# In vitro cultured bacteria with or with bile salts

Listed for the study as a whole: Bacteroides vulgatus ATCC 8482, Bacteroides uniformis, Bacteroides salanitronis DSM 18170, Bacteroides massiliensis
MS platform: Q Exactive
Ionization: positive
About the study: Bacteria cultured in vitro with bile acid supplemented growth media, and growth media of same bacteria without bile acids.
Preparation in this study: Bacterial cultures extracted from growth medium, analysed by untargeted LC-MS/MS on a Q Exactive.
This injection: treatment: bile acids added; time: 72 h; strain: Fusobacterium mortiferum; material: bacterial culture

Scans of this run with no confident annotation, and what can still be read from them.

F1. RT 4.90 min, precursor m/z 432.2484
strong (>30%): 119.0857 [C9H11+] 176.9925 [C3H7NaO5P+] 389.2063 [C17H35NaO6P+ loss of C2H5N]
medium (5-30%): 107.0856 [C8H11+] 120.9664 135.0807 [C9H11O+] 145.9980 [C2H6NNaO3P+] 195.0034 [C3H9NaO6P+] 371.1964 [C17H33NaO5P+ loss of C2H7NO] 390.2096 432.2483 [C19H40NNaO6P+ precursor]
weak (<5%): 99.0441 [C5H7O2+] 113.0598 [C6H9O2+] 309.2408 [C17H34NaO3+]
What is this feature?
Probably LPE O-14:1, C19H40NO6P, as [M+Na]+. This ion alone may not settle the call. Estimated probability 0.88.

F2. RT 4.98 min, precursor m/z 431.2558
strong (>30%): 119.0857 [C9H11+] 135.0807 [C9H11O+]
medium (5-30%): 69.0338 [C4H5O+] 95.0856 [C7H11+] 97.0648 [C6H9O+] 99.0440 [C5H7O2+] 99.0804 [C6H11O+] 101.0596 [C5H9O2+] 107.0855 [C8H11+] 109.1013 [C8H13+] 113.0597 [C6H9O2+] 121.1014 [C9H13+] 123.0806 [C8H11O+] 127.0755 [C7H11O2+]
Best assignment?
Likely Deoxycholic acid, CC(CCC(=O)O)C1CCC2C3CCC4CC(O)CCC4(C)C3CC(O)C12C or a close isomer (C24H40O4, [M+K]+). Class: Steroids and steroid derivatives. This ion alone may not settle the call. Estimated probability 0.74.

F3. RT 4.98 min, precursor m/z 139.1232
strong (>30%): 139.1233 [C8H15N2+ precursor]
medium (5-30%): 56.9653 70.0654 [C4H8N+ loss of C4H7N] 72.9375 74.0967 [C4H12N+ loss of C4H3N] 97.0761 [C5H9N2+ loss of C3H6] 98.0965 [C6H12N+ loss of C2H3N] 111.0918 [C6H11N2+ loss of C2H4] 111.9685 113.9638 116.9721
weak (<5%): 96.0808 [C6H10N+ loss of C2H5N] 121.1014 131.9745
Which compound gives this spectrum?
Ion formula probably C8H15N2+. A better scan would help confirm this. Estimated probability 0.72.
